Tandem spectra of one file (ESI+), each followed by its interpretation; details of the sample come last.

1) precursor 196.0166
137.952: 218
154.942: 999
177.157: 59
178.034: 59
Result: Likely inorganic or metal-containing ion. This scan alone may not settle the call. Observed at 5.2 min. Energy setting: 35.

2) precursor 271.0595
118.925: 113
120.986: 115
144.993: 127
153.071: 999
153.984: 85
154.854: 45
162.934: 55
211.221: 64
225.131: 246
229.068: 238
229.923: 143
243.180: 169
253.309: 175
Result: Tentative composition C15H11O5+. This scan alone may not settle the call. Observed at 5.2 min. Energy setting: 35.

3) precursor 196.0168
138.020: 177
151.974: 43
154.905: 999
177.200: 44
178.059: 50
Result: Likely inorganic or metal-containing ion. This scan alone may not settle the call. Observed at 5.2 min. Energy setting: 35.

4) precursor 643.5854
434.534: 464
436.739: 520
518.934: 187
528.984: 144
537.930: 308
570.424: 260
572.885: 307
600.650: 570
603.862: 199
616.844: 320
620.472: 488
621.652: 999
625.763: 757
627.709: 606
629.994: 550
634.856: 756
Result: Likely inorganic or metal-containing ion. Observed at 5.3 min. Energy setting: 35.

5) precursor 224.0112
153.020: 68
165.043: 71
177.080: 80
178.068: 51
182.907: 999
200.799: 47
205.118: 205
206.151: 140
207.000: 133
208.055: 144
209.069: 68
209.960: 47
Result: Likely inorganic or metal-containing ion. This scan alone may not settle the call. Observed at 5.4 min. Energy setting: 35.

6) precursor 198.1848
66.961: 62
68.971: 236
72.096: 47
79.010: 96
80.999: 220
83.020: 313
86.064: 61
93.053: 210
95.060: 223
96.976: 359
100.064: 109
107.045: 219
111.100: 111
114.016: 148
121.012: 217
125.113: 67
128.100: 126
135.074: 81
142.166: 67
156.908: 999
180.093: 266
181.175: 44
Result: Tentative composition C12H24NO+. This scan alone may not settle the call. Much of the strong signal is not assigned to this ion. Observed at 5.4 min. Energy setting: 35.

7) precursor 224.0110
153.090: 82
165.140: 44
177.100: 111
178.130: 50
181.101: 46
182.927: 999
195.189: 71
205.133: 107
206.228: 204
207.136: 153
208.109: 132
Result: Likely inorganic or metal-containing ion. This scan alone may not settle the call. Observed at 5.5 min. Energy setting: 35.

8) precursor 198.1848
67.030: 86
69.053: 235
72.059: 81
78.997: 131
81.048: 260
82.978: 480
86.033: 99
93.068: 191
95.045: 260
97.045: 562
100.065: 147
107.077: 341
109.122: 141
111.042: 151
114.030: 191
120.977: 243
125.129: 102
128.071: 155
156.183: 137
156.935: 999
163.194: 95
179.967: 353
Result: Unknown. Observed at 5.5 min. Energy setting: 35.

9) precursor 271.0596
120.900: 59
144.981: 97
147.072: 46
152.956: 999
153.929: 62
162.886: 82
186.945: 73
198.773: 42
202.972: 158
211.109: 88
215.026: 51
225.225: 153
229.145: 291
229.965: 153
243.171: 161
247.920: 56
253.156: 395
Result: Tentative composition C15H11O5+. This scan alone may not settle the call. Much of the strong signal is not assigned to this ion. Observed at 5.6 min. Energy setting: 35.

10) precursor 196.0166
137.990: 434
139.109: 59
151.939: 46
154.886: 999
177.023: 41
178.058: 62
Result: Likely inorganic or metal-containing ion. This scan alone may not settle the call. Observed at 5.6 min. Energy setting: 35.

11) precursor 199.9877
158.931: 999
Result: Likely inorganic or metal-containing ion. This scan alone may not settle the call. Observed at 5.7 min. Energy setting: 35.

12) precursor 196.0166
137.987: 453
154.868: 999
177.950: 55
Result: Likely inorganic or metal-containing ion. Observed at 5.7 min. Energy setting: 35.

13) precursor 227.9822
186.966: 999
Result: Likely inorganic or metal-containing ion. Observed at 5.8 min. Energy setting: 35.

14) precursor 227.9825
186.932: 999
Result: Likely inorganic or metal-containing ion. This scan alone may not settle the call. Observed at 5.9 min. Energy setting: 35.

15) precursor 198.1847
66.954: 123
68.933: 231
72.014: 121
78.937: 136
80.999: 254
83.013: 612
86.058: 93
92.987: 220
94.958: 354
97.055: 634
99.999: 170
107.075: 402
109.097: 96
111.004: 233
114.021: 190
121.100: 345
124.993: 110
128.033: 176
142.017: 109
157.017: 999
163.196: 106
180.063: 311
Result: Tentative composition C12H24NO+. This scan alone may not settle the call. Much of the strong signal is not assigned to this ion. Observed at 5.9 min. Energy setting: 35.

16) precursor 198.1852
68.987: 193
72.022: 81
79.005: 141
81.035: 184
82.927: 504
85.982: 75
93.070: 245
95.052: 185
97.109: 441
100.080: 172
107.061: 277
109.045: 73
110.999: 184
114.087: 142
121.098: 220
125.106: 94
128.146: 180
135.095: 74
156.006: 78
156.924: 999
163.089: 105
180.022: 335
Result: Tentative composition C12H24NO+. Much of the strong signal is not assigned to this ion. Observed at 6.0 min. Energy setting: 35.

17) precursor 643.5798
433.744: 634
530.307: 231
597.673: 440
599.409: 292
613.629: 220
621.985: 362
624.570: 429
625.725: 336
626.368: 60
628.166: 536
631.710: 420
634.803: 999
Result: Likely inorganic or metal-containing ion. Observed at 6.0 min. Energy setting: 35.

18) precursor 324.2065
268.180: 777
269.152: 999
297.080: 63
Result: Candidate ion formulas, none certain: C20H26N3O+ (score 0.92, explains 59%). Top candidate: [M+H]+ of C20H25N3O. Observed at 6.0 min. Energy setting: 35.

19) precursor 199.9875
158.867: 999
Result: Likely inorganic or metal-containing ion. This scan alone may not settle the call. Observed at 6.1 min. Energy setting: 35.

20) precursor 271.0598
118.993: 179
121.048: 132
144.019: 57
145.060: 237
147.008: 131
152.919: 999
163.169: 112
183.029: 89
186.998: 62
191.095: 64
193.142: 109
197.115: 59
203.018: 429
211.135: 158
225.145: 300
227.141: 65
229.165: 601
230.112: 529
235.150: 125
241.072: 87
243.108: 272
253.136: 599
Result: Tentative composition C15H11O5+. This scan alone may not settle the call. Much of the strong signal is not assigned to this ion. Observed at 6.1 min. Energy setting: 35.

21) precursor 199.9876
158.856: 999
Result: Likely inorganic or metal-containing ion. This scan alone may not settle the call. Observed at 6.1 min. Energy setting: 35.

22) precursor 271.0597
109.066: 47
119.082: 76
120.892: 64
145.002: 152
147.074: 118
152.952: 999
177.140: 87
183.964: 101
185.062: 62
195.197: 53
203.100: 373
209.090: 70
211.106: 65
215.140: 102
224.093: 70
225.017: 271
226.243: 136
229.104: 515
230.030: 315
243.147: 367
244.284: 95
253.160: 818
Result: Tentative composition C15H11O5+. This scan alone may not settle the call. Much of the strong signal is not assigned to this ion. Observed at 6.2 min. Energy setting: 35.

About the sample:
Listed for the study as a whole: Petroselinum crispum, blank sample
Mass spectrometer: LTQ-FT (Thermo Fisher Scientific)
This injection: tissue: shoot; cultivar: Paramount; organism: Petroselinum crispum; treatment: cultivation shelf grown, 15N labeled
Dataset: LC-MS analysis of parsley
Repository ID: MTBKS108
